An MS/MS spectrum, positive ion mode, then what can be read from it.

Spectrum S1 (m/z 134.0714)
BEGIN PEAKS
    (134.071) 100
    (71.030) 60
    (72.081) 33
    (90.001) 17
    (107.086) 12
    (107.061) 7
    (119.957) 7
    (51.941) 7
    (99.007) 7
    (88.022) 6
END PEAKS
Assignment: Best ion formula, uncertain: C7H8N3+. Eluted at 314 s.

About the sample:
Mass spectrometer: Q Exactive
Study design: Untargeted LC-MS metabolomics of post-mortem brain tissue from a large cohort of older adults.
Run type: blank
Data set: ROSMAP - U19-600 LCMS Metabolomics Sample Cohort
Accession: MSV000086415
